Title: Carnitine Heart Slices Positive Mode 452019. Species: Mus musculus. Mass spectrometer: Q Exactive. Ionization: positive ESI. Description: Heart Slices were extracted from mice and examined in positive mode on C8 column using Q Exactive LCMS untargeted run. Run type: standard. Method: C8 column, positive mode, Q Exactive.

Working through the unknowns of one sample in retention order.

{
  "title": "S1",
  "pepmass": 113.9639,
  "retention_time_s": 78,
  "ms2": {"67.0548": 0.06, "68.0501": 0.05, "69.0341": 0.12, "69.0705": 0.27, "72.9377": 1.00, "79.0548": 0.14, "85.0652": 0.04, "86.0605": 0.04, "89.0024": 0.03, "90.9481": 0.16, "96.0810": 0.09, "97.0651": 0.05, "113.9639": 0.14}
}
Probably not a sample metabolite as such: iron adduct ion, FeC2H4NO+.

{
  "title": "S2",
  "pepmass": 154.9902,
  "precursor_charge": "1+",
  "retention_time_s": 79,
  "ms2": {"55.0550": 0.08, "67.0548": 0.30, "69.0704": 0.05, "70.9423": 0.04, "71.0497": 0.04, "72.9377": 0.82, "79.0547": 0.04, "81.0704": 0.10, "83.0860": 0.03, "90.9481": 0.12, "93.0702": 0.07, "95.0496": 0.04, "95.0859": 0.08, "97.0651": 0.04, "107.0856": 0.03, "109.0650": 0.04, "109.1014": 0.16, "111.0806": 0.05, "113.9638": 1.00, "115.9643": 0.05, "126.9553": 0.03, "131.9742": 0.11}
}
Probably not a sample metabolite as such: iron adduct ion, FeC4H7N2O+.

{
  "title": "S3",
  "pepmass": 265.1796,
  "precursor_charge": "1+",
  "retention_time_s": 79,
  "ms2": {"55.0550": [0.23, "C4H7+"], "55.9351": 0.13, "57.0706": [0.54, "C4H9+"], "67.0549": [0.28, "C5H7+ (C11H18O3 lost)"], "69.0704": [0.37, "C5H9+ (C11H16O3 lost)"], "79.0547": [0.11, "C6H7+ (C10H18O3 lost)"], "81.0704": [0.37, "C6H9+ (C10H16O3 lost)"], "83.0860": [0.21, "C6H11+ (C10H14O3 lost)"], "84.9601": 0.22, "93.0702": [0.15, "C7H9+ (C9H16O3 lost)"], "95.0858": [0.41, "C7H11+ (C9H14O3 lost)"], "97.1016": [0.11, "C7H13+ (C9H12O3 lost)"], "107.0856": [0.15, "C8H11+ (C8H14O3 lost)"], "109.1014": [0.20, "C8H13+ (C8H12O3 lost)"], "121.1012": [0.19, "C9H13+ (C7H12O3 lost)"], "135.1166": [0.19, "C10H15+ (C6H10O3 lost)"], "149.1322": [0.12, "C11H17+ (C5H8O3 lost)"], "214.8951": 0.11, "237.9079": 0.10, "242.8902": 0.12, "247.2421": 0.14, "265.1790": [1.00, "C16H25O3+ (precursor)"]}
}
Ion formula probably C16H25O3+.

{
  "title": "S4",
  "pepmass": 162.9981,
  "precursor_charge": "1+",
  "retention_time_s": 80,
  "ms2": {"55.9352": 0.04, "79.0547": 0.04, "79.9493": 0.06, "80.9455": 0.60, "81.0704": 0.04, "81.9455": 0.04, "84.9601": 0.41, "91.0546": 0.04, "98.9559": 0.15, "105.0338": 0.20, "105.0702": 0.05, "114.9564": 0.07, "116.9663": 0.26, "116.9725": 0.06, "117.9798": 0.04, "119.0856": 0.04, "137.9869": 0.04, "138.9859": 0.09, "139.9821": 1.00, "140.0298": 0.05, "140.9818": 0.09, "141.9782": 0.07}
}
Likely inorganic or metal-containing ion.

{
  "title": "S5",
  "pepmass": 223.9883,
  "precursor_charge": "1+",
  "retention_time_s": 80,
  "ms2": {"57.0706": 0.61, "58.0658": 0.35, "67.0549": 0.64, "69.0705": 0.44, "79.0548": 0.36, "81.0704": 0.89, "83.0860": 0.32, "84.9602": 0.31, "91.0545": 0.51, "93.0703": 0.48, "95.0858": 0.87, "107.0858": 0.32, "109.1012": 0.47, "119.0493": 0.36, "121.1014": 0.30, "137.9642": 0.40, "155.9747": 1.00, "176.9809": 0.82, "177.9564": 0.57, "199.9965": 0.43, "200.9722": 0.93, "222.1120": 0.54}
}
Likely inorganic or metal-containing ion. A better scan would help confirm this.

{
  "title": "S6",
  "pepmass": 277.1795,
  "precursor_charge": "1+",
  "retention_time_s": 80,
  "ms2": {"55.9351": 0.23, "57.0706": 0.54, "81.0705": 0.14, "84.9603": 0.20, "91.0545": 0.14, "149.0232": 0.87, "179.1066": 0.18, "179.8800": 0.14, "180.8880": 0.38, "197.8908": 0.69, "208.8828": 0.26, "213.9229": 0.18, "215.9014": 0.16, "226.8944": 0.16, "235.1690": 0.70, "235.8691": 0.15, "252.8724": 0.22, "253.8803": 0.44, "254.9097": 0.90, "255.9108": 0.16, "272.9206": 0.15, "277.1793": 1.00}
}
Ion formula probably C17H25O3+. Much of the strong signal is not assigned to this ion.

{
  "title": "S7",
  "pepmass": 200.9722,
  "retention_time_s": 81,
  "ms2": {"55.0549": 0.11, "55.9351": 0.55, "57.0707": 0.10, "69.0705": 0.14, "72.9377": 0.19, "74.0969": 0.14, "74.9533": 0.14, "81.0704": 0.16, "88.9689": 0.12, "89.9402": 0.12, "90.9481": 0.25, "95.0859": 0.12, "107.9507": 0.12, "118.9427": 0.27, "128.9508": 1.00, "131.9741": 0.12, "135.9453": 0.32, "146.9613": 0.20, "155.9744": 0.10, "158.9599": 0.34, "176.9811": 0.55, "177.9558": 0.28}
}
Likely inorganic or metal-containing ion.

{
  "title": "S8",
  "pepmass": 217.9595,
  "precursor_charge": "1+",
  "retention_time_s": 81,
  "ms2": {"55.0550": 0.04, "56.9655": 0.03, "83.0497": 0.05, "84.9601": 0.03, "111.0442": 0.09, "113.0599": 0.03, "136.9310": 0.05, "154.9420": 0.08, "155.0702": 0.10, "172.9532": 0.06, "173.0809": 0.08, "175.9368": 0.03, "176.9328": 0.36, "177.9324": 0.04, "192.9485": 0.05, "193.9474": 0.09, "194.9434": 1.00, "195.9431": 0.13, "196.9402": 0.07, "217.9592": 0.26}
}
Likely inorganic or metal-containing ion.

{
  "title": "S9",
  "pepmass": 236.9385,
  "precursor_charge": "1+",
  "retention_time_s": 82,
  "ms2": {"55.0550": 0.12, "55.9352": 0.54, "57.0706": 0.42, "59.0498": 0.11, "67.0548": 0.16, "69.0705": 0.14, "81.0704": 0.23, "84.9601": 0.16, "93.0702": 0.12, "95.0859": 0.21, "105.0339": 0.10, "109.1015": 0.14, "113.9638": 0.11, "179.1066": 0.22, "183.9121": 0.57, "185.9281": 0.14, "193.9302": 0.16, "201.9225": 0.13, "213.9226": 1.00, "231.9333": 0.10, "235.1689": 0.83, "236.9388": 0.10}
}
Likely inorganic or metal-containing ion. A better scan would help confirm this.

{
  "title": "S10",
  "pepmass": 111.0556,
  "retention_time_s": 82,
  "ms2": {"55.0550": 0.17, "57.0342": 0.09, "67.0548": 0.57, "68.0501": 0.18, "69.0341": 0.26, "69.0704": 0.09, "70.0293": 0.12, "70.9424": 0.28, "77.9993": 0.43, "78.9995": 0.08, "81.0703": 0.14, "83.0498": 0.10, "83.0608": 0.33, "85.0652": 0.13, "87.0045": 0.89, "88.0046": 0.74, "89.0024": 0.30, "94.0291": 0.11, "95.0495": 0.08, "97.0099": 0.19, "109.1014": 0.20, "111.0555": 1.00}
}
Ion formula probably C5H7N2O+. This spectrum alone may not be enough to confirm it.

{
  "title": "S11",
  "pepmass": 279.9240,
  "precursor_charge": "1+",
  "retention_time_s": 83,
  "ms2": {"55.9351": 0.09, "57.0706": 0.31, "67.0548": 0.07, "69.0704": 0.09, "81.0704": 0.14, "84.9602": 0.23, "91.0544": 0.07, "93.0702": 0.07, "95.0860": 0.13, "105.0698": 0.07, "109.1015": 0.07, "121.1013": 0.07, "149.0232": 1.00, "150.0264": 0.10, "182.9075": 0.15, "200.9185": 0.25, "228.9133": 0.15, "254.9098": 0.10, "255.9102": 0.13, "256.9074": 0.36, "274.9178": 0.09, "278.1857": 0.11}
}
No formula scored well. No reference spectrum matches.

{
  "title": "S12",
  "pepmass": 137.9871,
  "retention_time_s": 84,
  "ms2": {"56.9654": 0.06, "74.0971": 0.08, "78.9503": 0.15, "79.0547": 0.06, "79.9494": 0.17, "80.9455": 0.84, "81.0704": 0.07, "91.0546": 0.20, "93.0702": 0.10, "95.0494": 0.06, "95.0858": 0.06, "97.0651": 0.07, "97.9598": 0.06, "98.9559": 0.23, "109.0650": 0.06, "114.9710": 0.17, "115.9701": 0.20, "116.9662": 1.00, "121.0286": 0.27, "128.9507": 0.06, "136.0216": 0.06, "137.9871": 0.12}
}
Likely inorganic or metal-containing ion. A better scan would help confirm this.

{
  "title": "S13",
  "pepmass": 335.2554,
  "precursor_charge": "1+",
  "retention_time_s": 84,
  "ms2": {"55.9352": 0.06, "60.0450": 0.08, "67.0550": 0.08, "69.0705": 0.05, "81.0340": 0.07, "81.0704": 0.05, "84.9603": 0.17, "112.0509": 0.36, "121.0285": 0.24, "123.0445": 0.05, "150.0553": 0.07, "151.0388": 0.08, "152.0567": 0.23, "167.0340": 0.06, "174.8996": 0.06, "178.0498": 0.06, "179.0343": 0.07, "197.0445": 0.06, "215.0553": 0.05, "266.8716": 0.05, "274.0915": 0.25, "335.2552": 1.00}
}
Composition C19H36NaO3+; not identified further. This ion alone may not settle the call.

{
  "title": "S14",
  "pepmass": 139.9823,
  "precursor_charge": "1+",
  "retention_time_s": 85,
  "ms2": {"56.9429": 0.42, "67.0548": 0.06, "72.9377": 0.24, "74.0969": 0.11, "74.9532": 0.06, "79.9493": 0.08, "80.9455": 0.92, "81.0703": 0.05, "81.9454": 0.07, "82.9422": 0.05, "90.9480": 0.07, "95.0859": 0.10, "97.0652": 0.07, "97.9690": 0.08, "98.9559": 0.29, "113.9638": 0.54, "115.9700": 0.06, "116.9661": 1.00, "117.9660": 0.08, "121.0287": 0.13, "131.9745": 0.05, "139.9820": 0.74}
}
Likely inorganic or metal-containing ion.

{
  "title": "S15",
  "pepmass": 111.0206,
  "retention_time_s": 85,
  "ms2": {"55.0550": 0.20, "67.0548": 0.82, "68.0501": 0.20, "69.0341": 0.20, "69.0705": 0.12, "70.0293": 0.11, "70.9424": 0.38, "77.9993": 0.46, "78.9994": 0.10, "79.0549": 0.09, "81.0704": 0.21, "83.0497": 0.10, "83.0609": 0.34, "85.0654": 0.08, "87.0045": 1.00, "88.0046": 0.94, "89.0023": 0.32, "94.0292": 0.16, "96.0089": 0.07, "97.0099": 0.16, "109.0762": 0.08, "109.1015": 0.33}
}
No formula scored well. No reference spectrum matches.

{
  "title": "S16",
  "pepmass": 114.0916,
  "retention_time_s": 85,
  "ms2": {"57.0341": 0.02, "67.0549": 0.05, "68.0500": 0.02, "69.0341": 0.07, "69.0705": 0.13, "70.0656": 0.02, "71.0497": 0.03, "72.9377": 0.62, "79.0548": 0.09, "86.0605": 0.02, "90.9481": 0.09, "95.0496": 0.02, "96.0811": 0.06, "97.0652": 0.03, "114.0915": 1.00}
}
Ion formula probably C6H12NO+.

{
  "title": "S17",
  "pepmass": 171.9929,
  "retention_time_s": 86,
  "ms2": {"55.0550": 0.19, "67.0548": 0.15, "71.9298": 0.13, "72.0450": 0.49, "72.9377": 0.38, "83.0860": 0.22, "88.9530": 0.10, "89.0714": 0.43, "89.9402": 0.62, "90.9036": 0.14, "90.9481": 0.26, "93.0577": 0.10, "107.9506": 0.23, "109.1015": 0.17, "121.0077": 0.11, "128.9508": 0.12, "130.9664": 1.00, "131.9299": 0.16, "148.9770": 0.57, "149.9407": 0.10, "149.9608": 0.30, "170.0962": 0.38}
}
Likely inorganic or metal-containing ion. A better scan would help confirm this.

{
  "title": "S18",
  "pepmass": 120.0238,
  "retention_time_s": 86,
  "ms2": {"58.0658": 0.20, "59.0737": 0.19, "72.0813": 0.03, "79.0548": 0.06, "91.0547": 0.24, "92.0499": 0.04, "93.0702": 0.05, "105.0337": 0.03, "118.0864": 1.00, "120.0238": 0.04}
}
No formula scored well. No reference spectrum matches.

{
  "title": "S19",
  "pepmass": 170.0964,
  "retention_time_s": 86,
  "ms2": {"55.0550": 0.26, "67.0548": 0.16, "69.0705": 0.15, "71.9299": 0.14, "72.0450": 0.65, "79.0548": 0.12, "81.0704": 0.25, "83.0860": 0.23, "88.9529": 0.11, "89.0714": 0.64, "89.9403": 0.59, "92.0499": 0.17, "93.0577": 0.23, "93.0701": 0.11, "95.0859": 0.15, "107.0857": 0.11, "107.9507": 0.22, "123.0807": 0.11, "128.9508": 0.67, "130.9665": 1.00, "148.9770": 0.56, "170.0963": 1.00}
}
Ion formula probably C12H12N+. Much of the strong signal is not assigned to this ion.

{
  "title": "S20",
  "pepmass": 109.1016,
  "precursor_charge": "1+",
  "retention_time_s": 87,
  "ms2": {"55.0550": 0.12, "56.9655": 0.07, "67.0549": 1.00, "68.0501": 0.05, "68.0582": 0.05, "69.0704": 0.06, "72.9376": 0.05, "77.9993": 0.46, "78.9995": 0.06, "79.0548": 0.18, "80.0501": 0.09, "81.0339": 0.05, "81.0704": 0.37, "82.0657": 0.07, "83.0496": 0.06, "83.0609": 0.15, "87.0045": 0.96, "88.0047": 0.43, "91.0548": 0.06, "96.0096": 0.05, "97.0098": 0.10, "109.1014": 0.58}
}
Ion formula probably C8H13+. A better scan would help confirm this.

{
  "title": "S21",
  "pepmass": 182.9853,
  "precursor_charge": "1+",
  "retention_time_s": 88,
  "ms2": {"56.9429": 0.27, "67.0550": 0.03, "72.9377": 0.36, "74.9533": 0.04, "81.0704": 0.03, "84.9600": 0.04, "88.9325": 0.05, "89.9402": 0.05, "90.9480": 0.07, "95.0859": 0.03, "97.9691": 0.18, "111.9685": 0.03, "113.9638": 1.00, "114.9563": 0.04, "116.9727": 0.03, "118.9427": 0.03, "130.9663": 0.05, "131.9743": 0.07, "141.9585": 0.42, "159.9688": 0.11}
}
Likely inorganic or metal-containing ion.

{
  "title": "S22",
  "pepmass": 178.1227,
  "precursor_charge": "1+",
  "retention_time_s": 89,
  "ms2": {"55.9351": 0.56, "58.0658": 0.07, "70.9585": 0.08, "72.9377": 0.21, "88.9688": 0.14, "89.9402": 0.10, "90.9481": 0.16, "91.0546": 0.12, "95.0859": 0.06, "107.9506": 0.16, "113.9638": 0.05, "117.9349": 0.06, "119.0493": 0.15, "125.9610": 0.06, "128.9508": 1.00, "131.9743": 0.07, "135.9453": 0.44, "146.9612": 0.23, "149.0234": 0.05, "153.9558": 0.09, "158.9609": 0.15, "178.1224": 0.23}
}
Ion formula probably C11H16NO+. A better scan would help confirm this. Much of the strong signal is not assigned to this ion.
